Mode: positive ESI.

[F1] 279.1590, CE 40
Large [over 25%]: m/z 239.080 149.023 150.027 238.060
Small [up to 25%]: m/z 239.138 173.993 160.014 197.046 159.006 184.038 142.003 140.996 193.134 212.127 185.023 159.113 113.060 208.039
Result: Ion C16H23O4+, likely [M+H]+ of C16H22O4; structure open. Much of the strong signal is not assigned to this ion. tR 1288 s.

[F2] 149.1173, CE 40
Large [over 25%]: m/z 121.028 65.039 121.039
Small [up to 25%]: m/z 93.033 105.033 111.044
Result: Best ion formula, uncertain: C7H17O3+. The spectrum may be mixed. tR 1288 s.

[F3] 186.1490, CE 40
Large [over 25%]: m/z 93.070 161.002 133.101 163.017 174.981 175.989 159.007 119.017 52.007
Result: Ion formula C10H20NO2+; adduct and structure open. tR 1288 s.

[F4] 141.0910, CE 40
Large [over 25%]: m/z 95.085 [C7H11+ loss of CH2O2] 123.081 [C8H11O+ loss of H2O] 141.091 [C8H13O2+ (precursor)] 67.054 [C5H7+ loss of C3H6O2]
Small [up to 25%]: m/z 123.054
Result: Ion C8H13O2+, likely [M+H]+ of C8H12O2; structure open. Confidence 0.89. tR 1289 s.

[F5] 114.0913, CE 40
Large [over 25%]: m/z 69.070 [C5H9+ loss of CH3NO] 97.065 [C6H9O+ loss of NH3] 80.057
Small [up to 25%]: m/z 97.084 70.073 73.065 [C4H9O+ loss of C2H3N] 72.081 [C4H10N+ loss of C2H2O] 98.068 57.034 [C3H5O+ loss of C3H7N] 70.065 [C4H8N+ loss of C2H4O] 55.054 [C4H7+ loss of C2H5NO] 73.084 51.934
Result: Ion C6H12NO+, likely [M+H]+ of C6H11NO; structure open. Confidence 0.86. tR 1289 s.

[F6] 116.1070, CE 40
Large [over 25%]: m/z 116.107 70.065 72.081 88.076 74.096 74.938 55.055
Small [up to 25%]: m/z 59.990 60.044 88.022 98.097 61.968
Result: Mass differences fit C2H4 to 88.076, C2H2O to 74.096, C2H6O to 70.065. Formula candidates: C6H14NO+ (70% of fragment height). The first would be C6H13NO as [M+H]+. Under C6H14NO+: fragments: 98.097 C6H12N+, 88.076 C4H10NO+, 74.096 C4H12N+, 72.081 C4H10N+, 70.065 C4H8N+, 60.044 C2H6NO+, 55.055 C4H7+. The spectrum may be mixed. tR 1289 s.

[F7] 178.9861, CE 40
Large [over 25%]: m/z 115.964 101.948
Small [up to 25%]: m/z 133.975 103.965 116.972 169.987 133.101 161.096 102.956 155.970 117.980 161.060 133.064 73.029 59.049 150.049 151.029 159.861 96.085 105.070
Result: Likely inorganic or metal-containing ion. Confidence 0.80. tR 1289 s.

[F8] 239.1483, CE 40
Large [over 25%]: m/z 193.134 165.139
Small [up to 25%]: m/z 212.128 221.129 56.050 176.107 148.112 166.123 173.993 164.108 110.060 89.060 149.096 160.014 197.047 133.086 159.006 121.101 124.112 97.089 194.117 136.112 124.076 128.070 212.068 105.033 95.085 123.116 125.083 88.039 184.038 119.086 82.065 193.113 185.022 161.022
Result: Low-mass fragments fit 166.123 C10H16NO+, 149.096 C10H13O+, 133.086 C6H13O3+, 89.060 C4H9O2+, 56.050 C3H6N+. The spectrum may be mixed. tR 1290 s.

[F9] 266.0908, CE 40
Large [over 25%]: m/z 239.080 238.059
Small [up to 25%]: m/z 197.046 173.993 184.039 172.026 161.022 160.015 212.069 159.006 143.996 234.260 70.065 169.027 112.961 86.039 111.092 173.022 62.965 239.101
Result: Mass differences fit HCN to 239.080, C2H4 to 238.059. tR 1292 s.

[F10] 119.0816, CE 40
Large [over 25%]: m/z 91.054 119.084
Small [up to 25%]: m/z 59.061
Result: Best ion formula, uncertain: C4H11N2O2+. Much of the strong signal is not assigned to this ion. tR 1293 s.

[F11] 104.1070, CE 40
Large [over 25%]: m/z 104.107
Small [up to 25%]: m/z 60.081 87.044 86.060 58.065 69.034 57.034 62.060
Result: [M]+ of C5H14NO: Choline, C[N+](C)(C)CCO. The spectrum may be mixed. tR 1295 s.

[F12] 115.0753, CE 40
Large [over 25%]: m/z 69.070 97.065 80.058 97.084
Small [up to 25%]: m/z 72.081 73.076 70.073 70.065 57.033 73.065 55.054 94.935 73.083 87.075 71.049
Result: Mass differences fit H2O to 97.065, CH2O2 to 69.070. Low-mass fragments fit 97.065 C6H9O+, 73.076 C3H9N2+, 73.065 C4H9O+, 71.049 C4H7O+, 70.065 C4H8N+, 69.070 C5H9+, 57.033 C3H5O+, 55.054 C4H7+. Possible markers: 70.065 (proline immonium). The spectrum may be mixed. tR 1296 s.

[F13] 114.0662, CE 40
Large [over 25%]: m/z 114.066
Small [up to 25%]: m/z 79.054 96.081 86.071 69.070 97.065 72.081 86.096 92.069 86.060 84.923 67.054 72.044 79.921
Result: Best ion formula, uncertain: C4H8N3O+. This spectrum alone may not be enough to confirm it. The spectrum may be mixed. tR 1296 s.

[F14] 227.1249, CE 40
Large [over 25%]: m/z 114.066 [C4H8N3O+]
Small [up to 25%]: m/z 86.071 [C3H8N3+] 116.933 51.034 67.073 54.943
Result: Best ion formula, uncertain: C8H15N6O2+. Confidence 0.51. tR 1297 s.

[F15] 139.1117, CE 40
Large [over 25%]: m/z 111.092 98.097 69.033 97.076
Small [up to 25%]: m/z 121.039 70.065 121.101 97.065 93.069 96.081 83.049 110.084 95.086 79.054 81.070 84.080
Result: Low-mass fragments fit 121.101 C9H13+, 111.092 C6H11N2+, 98.097 C6H12N+, 97.076 C5H9N2+, 97.065 C6H9O+, 96.081 C6H10N+, 95.086 C7H11+, 93.069 C7H9+, 84.080 C5H10N+, 83.049 C5H7O+, 81.070 C6H9+, 79.054 C6H7+, 70.065 C4H8N+, 69.033 C4H5O+. Possible markers: 70.065 (proline immonium). The spectrum may be mixed. tR 1298 s.

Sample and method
MS platform: Thermo Q Exactive HF-X Orbitrap
This injection: run type: pooled QC; method: data-dependent MS/MS, positive mode; chromatography: HILIC; SeQuant ZIC- pHILIC (150 x 2.1mm,5um); material: Brain
Title: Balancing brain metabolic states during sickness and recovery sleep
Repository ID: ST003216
